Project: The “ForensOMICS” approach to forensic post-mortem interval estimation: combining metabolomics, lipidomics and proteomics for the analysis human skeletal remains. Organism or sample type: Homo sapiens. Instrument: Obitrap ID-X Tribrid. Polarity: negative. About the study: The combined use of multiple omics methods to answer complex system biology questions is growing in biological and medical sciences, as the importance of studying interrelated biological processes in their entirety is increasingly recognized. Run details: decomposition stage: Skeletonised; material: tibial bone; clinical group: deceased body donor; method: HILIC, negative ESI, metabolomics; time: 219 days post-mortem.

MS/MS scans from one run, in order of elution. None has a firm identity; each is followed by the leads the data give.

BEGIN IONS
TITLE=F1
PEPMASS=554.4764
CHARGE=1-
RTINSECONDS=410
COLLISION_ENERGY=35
508.472 100 C32H62NO3- (CH2O2 lost)
515.772 12
280.263 10 C18H34NO-
318.242 9
246.767 9
245.812 9
325.325 8
END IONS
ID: Tentative composition C33H64NO5-. Estimated probability 0.65.

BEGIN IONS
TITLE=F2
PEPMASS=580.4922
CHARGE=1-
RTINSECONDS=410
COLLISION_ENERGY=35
534.487 100 C34H64NO3- (CH2O2 lost)
280.263 23 C18H34NO-
105.033 11 C7H5O-
77.108 10
580.489 10 C35H66NO5- (precursor)
388.709 10
160.919 9
108.945 8
END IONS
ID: Tentative composition C35H66NO5-. Estimated probability 0.82.

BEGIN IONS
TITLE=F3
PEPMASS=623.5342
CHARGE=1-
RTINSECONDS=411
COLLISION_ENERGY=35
367.295 100 C21H39N2O3-
623.534 46 C37H71N2O5- (precursor)
323.305 22 C20H39N2O-
131.082 17 C5H11N2O2-
255.232 13 C16H31O2-
608.708 3
255.042 3
165.856 3
367.252 3
END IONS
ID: Likely formula C37H72N2O5 ([M-H]-, ion C37H71N2O5-). Estimated probability 0.99.
Chance of each structure for C37H72N2O5 [M-H]-: 0.29 CCCCCCCCCCCCCCCC(=O)OC(CCCCCCCC)CCCCCCC(=O)NC(CCCN)C(=O)O; 0.22 CCCCCCCCCCCCCCCC(=O)OC(CCCCCCCCCCCCC)CC(=O)NC(CCCN)C(=O)O; 0.49 not listed

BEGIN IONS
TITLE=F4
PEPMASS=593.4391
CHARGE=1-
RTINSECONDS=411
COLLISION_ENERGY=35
323.148 100 C17H23O6-
223.133 59 C13H19O3-
593.440 41 C35H61O7- (precursor)
247.133 31 C15H19O3-
266.079 23
504.343 19
126.160 19
219.138 17 C14H19O2-
298.869 16
195.138 15 C12H19O2-
291.123 15 C16H19O5-
439.350 15
104.956 15
84.082 14
END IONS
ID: Likely formula C35H62O7 ([M-H]-, ion C35H61O7-). Estimated probability 0.72.

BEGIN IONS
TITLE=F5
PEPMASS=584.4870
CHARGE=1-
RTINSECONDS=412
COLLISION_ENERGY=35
538.482 100 C33H64NO4- (CH2O2 lost)
490.461 7 C32H60NO2- (C2H6O4 lost)
287.712 5
252.232 5 C16H30NO-
94.933 5
199.240 5
495.885 5
203.887 4
151.997 4
93.902 4
END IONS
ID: Tentative composition C34H66NO6-. Estimated probability 0.61.

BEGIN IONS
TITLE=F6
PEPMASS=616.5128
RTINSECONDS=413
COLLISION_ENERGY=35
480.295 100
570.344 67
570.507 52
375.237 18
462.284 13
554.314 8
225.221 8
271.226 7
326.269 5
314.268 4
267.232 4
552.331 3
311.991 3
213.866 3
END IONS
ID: The ion is C35H70NO7-. Some main peaks are unassigned, so the spectrum may be mixed. The spectrum may be mixed.

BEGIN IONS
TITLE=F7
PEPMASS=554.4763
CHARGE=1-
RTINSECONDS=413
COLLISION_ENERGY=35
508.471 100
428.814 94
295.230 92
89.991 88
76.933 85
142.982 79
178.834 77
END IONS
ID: The ion is C33H64NO5-. A better scan would help confirm this. Some main peaks are unassigned, so the spectrum may be mixed.

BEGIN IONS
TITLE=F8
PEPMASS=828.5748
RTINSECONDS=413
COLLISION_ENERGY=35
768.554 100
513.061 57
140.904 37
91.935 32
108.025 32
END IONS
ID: Likely the lipid PE 38:3 (C43H80NO8P, [M+CH3COO]-). Some main peaks are unassigned, so the spectrum may be mixed.
